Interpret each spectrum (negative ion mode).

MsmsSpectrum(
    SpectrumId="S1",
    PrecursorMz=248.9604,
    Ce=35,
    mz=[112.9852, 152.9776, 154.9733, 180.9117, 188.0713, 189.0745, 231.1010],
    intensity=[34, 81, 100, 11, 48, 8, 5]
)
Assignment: Reads as inorganic or metal-containing ion.

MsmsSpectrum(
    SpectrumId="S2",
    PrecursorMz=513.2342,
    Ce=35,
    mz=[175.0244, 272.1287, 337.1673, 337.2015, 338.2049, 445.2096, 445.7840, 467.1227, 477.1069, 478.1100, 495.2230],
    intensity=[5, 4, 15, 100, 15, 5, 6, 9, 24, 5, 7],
    label=["C6H7O6-", "", "", "C19H29O5- (loss of C6H8O6)", "", "C21H33O10- (loss of C4H4O)", "", "", "", "", "C25H35O10- (loss of H2O)"]
)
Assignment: Tentative composition C25H37O11-.

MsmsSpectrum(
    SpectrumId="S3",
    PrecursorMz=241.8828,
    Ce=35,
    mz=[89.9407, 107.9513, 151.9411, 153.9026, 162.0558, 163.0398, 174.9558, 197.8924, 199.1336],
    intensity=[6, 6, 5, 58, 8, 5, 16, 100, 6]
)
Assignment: Reads as inorganic or metal-containing ion.

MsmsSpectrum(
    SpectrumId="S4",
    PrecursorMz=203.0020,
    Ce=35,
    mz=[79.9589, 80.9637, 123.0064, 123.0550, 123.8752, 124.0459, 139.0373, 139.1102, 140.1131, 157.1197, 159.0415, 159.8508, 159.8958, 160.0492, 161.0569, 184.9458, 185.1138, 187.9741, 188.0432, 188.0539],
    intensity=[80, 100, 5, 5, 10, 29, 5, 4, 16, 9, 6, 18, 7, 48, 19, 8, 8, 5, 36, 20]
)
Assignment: Tentative composition C7H7O5S-. Some main peaks are unassigned, so the spectrum may be mixed.

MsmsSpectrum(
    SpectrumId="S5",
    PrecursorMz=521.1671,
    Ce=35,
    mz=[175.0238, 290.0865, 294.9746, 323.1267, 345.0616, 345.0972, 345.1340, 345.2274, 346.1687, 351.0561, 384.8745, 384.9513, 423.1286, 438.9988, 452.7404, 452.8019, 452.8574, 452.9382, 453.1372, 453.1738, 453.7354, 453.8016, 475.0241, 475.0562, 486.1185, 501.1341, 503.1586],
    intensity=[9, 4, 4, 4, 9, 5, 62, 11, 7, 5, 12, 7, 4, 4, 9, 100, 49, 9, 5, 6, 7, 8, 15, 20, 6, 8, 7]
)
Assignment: Tentative composition C25H29O12-. Some main peaks are unassigned, so the spectrum may be mixed.

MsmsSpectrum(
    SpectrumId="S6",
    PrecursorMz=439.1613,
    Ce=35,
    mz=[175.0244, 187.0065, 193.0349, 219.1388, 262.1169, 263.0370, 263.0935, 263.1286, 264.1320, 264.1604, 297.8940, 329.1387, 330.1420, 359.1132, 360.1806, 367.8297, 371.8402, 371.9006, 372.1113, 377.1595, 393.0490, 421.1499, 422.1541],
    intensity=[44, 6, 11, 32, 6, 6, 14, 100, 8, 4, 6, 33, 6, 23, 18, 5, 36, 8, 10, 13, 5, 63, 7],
    label=["C6H7O6-", "", "C6H9O7-", "C14H19O2-", "", "", "C14H15O5- (loss of C7H12O5)", "C15H19O4- (loss of C6H8O6)", "", "", "", "C19H21O5- (loss of C2H6O5)", "", "C19H19O7- (loss of C2H8O3)", "", "", "", "", "", "C20H25O7- (loss of CH2O3)", "", "C21H25O9- (loss of H2O)", ""]
)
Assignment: Tentative composition C21H27O10-.

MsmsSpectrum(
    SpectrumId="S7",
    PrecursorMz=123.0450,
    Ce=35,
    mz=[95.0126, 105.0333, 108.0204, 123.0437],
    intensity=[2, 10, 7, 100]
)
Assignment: Composition C7H7O2-; not identified further.

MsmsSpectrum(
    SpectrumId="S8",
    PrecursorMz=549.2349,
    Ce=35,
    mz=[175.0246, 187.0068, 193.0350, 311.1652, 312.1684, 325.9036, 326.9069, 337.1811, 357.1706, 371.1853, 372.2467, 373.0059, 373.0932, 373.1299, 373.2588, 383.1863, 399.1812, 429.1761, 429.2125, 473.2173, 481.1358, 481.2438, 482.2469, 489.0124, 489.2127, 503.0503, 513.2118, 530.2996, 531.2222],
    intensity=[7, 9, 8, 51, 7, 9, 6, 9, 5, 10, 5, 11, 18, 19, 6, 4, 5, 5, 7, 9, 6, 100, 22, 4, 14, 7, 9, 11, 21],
    label=["C6H7O6-", "", "C6H9O7-", "C20H23O3-", "", "", "", "C22H25O3-", "C21H25O5- (loss of C7H12O6)", "C22H27O5- (loss of C6H10O6)", "", "", "C19H17O8- (loss of C9H20O3)", "C20H21O7- (loss of C8H16O4)", "", "C23H27O5- (loss of C5H10O6)", "C23H27O6- (loss of C5H10O5)", "C20H29O10- (loss of C8H8O)", "C21H33O9- (loss of C7H4O2)", "C26H33O8- (loss of C2H4O3)", "", "", "", "", "C26H33O9- (loss of C2H4O2)", "", "C28H33O9- (loss of 2 H2O)", "", "C28H35O10- (loss of H2O)"]
)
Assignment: Tentative composition C28H37O11-.

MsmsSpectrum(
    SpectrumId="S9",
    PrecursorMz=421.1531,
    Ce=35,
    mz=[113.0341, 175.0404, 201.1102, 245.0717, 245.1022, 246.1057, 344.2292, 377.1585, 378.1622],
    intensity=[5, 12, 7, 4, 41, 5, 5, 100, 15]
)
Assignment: Tentative composition C21H25O9-. This ion alone may not settle the call.

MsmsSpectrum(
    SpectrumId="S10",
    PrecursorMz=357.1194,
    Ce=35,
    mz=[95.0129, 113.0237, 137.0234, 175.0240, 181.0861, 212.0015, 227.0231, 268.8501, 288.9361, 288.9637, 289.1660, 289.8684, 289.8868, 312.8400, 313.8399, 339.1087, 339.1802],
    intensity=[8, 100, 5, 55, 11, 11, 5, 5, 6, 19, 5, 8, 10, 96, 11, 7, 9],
    label=["C5H3O2-", "C5H5O3-", "", "C6H7O6- (loss of C10H14O3)", "C10H13O3- (loss of C6H8O6)", "", "", "", "", "", "", "", "", "", "", "C16H19O8- (loss of H2O)", ""]
)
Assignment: Tentative composition C16H21O9-.

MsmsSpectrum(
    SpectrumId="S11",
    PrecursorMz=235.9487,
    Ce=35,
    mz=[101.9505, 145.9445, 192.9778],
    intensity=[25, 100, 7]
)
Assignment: Reads as inorganic or metal-containing ion.

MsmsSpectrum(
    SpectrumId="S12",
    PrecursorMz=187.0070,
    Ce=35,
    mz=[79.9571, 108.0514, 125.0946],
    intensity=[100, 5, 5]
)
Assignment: Tentative composition C7H7O4S-.

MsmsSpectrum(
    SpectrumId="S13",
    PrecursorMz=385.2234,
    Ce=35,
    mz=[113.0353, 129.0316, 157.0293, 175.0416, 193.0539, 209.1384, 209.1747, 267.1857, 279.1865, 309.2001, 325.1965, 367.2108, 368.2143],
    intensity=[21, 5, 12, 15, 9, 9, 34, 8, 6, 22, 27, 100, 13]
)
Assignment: Tentative composition C20H33O7-.

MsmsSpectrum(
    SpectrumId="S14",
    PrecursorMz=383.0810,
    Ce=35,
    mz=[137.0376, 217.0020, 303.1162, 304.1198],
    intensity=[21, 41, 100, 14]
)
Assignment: Tentative composition C20H16ClN2O4-.

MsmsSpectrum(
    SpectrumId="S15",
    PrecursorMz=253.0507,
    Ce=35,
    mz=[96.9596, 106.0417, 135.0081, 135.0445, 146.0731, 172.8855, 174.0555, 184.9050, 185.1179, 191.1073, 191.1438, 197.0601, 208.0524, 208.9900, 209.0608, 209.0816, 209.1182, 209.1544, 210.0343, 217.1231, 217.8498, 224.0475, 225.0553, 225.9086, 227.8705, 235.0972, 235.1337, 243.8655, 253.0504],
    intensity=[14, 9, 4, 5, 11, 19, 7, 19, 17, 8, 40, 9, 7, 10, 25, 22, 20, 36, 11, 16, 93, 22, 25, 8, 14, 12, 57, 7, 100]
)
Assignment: Tentative composition C15H9O4-. Some main peaks are unassigned, so the spectrum may be mixed.

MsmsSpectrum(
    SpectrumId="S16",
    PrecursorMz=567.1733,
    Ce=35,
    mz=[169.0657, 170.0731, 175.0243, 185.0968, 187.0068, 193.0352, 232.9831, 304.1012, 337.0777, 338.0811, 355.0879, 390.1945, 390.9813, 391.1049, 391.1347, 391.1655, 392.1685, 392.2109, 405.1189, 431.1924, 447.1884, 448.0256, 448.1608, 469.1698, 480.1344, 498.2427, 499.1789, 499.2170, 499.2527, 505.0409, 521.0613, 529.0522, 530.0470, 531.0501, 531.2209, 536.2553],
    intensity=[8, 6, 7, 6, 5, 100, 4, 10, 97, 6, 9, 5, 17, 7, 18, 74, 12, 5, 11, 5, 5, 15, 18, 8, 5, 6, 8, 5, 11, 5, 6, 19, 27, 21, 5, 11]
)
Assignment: Tentative composition C26H31O14-.
